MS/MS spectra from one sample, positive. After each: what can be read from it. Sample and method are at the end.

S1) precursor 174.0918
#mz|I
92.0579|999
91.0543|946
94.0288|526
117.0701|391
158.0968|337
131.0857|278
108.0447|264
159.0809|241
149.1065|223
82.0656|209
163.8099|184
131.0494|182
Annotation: Best ion formula, uncertain: C11H12NO+. (p = 0.84). It comes off at 3.2 min.
Peak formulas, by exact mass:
- 131.0857 C10H11+ loss of HNCO
- 131.0494 C9H7O+ loss of C2H5N
- 117.0701 C9H9+ loss of C2H3NO
- 108.0447 C6H6NO+ loss of C5H6
- 94.0288 C5H4NO+ loss of C6H8
- 91.0543 C7H7+ loss of C4H5NO
- 82.0656 C5H8N+ loss of C6H4O

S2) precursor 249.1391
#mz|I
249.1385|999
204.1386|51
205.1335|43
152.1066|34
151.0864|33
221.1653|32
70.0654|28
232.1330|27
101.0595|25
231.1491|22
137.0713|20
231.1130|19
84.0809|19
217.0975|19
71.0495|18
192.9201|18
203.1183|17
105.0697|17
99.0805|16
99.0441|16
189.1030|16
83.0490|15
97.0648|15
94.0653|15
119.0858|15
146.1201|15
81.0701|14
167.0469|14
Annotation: Low-mass fragments fit 119.0858 C9H11+, 105.0697 C8H9+, 84.0809 C5H10N+, 81.0701 C6H9+, 70.0654 C4H8N+. It comes off at 3.5 min.

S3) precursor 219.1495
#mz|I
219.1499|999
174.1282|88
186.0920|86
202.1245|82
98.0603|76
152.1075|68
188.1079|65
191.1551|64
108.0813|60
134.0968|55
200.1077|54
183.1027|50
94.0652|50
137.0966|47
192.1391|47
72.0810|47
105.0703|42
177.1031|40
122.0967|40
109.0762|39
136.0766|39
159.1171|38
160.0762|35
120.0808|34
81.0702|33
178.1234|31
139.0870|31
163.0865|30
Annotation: Composition C13H19N2O+; not identified further. A better scan would help confirm this. (p = 0.95). It comes off at 3.7 min.
Peak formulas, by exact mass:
- 219.1499 C13H19N2O+ precursor
- 192.1391 C12H18NO+ loss of HCN
- 191.1551 C12H19N2+ loss of CO
- 188.1079 C12H14NO+ loss of CH5N
- 178.1234 C11H16NO+ loss of C2H3N
- 177.1031 C10H13N2O+ loss of C3H6
- 174.1282 C12H16N+ loss of CH3NO
- 163.0865 C9H11N2O+ loss of C4H8
- 160.0762 C10H10NO+ loss of C3H9N
- 159.1171 C12H15+ loss of CH4N2O
- 152.1075 C9H14NO+ loss of C4H5N
- 139.0870 C7H11N2O+ loss of C6H8
- 137.0966 C9H13O+ loss of C4H6N2
- 136.0766 C8H10NO+ loss of C5H9N
- 134.0968 C9H12N+ loss of C4H7NO
- 122.0967 C8H12N+ loss of C5H7NO
- 120.0808 C8H10N+ loss of C5H9NO
- 109.0762 C6H9N2+
- 108.0813 C7H10N+
- 105.0703 C8H9+
- 98.0603 C5H8NO+
- 94.0652 C6H8N+
- 81.0702 C6H9+
- 72.0810 C4H10N+

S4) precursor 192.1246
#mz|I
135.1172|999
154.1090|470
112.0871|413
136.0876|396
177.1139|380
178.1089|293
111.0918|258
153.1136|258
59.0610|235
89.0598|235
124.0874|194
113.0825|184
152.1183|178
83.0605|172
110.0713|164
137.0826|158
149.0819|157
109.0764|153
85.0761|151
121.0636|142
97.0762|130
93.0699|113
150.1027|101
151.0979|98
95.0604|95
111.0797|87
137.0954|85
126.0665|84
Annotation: Best ion formula, uncertain: C9H14N5+. A better scan would help confirm this. (p = 0.86). It comes off at 10.3 min.
Peak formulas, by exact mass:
- 178.1089 C8H12N5+ loss of CH2
- 154.1090 C6H12N5+ loss of C3H2
- 153.1136 C7H13N4+ loss of C2HN
- 152.1183 C8H14N3+ loss of CN2
- 151.0979 C7H11N4+ loss of C2H3N
- 150.1027 C8H12N3+ loss of CH2N2
- 149.0819 C7H9N4+ loss of C2H5N
- 137.0826 C6H9N4+ loss of C3H5N
- 136.0876 C7H10N3+ loss of C2H4N2
- 124.0874 C6H10N3+ loss of C3H4N2
- 121.0636 C6H7N3+•
- 113.0825 C4H9N4+ loss of C5H5N
- 112.0871 C5H10N3+ loss of C4H4N2
- 111.0918 C6H11N2+ loss of C3H3N3
- 110.0713 C5H8N3+ loss of C4H6N2
- 109.0764 C6H9N2+ loss of C3H5N3
- 97.0762 C5H9N2+ loss of C4H5N3
- 95.0604 C5H7N2+ loss of C4H7N3
- 85.0761 C4H9N2+
- 83.0605 C4H7N2+
- 59.0610 C2H7N2+

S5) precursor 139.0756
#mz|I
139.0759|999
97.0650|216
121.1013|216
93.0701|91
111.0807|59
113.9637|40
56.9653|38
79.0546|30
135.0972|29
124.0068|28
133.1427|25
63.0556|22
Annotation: Composition C8H11O2+; not identified further. It comes off at 3.8 min.

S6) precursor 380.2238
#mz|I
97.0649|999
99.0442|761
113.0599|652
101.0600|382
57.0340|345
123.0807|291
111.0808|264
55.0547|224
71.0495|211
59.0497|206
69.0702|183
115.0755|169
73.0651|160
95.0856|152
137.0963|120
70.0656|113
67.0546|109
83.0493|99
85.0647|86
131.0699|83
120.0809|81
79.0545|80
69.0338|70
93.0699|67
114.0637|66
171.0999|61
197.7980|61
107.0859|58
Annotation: Low-mass fragments fit 137.0963 C9H13O+, 123.0807 C8H11O+, 120.0809 C8H10N+, 115.0755 C6H11O2+, 113.0599 C6H9O2+, 111.0808 C7H11O+, 107.0859 C8H11+, 101.0600 C5H9O2+, 99.0442 C5H7O2+, 97.0649 C6H9O+, 95.0856 C7H11+, 93.0699 C7H9+, 85.0647 C5H9O+, 83.0493 C5H7O+, 79.0545 C6H7+, 73.0651 C4H9O+, 71.0495 C4H7O+, 70.0656 C4H8N+, 69.0702 C5H9+, 69.0338 C4H5O+, 67.0546 C5H7+, 59.0497 C3H7O+, 57.0340 C3H5O+, 55.0547 C4H7+. It comes off at 4.0 min.

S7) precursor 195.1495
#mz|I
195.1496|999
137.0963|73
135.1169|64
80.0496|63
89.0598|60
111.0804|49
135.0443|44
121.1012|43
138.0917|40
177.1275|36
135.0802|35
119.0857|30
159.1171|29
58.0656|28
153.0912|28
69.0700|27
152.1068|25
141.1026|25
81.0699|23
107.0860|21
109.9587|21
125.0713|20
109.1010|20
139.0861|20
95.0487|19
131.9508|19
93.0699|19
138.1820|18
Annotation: Best ion formula, uncertain: C11H19N2O+. (p = 0.72). It comes off at 4.1 min.
Peak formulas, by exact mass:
- 195.1496 C11H19N2O+ precursor
- 152.1068 C9H14NO+ loss of C2H5N
- 141.1026 C7H13N2O+ loss of C4H6
- 139.0861 C7H11N2O+ loss of C4H8
- 138.0917 C8H12NO+ loss of C3H7N
- 137.0963 C9H13O+ loss of C2H6N2
- 135.1169 C10H15+ loss of CH4N2O
- 135.0802 C9H11O+ loss of C2H8N2
- 125.0713 C6H9N2O+ loss of C5H10
- 121.1012 C9H13+ loss of C2H6N2O
- 119.0857 C9H11+ loss of C2H8N2O
- 111.0804 C7H11O+ loss of C4H8N2
- 109.1010 C8H13+ loss of C3H6N2O
- 107.0860 C8H11+ loss of C3H8N2O
- 95.0487 C6H7O+
- 93.0699 C7H9+
- 81.0699 C6H9+
- 80.0496 C5H6N+
- 69.0700 C5H9+
- 58.0656 C3H8N+

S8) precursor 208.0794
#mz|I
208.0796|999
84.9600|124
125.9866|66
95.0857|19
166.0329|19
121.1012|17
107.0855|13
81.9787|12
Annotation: Precursor loses C3H6 to 166.0329. Low-mass fragments fit 121.1012 C9H13+, 107.0855 C8H11+, 95.0857 C7H11+. It comes off at 4.4 min.

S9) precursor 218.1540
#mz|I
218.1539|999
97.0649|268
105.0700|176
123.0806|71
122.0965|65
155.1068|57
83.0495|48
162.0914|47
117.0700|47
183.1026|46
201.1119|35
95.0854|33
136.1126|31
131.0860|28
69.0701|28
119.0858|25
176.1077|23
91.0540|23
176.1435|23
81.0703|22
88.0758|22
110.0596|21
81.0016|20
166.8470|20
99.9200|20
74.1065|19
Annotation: C14H20NO+; most likely C14H19NO as [M+H]+. No structure assigned. (p = 0.71). It comes off at 4.5 min.
Structure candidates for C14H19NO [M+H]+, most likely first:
- CCCC=CC(=O)NCCc1ccccc1 (in silico): 11%
- none of these: 89%
Peak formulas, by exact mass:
- 218.1539 C14H20NO+ precursor
- 176.1435 C12H18N+ loss of C2H2O
- 176.1077 C11H14NO+ loss of C3H6
- 162.0914 C10H12NO+ loss of C4H8
- 136.1126 C9H14N+ loss of C5H6O
- 131.0860 C10H11+ loss of C4H9NO
- 123.0806 C8H11O+ loss of C6H9N
- 122.0965 C8H12N+ loss of C6H8O
- 119.0858 C9H11+ loss of C5H9NO
- 117.0700 C9H9+
- 110.0596 C6H8NO+
- 105.0700 C8H9+
- 97.0649 C6H9O+
- 95.0854 C7H11+
- 91.0540 C7H7+
- 88.0758 C4H10NO+
- 83.0495 C5H7O+
- 81.0703 C6H9+
- 69.0701 C5H9+

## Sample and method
Source: Homo sapiens
Acquired on: Q Exactive
Preparation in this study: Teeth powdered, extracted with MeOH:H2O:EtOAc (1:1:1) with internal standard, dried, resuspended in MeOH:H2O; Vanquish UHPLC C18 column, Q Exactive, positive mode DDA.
Sample: material: tooth crown (enamel and dentin); treatment: hydrogen peroxide bleaching; method: C18 LC-MS/MS positive mode DDA, Q Exactive
Title: phase 3 300 human teeth samples
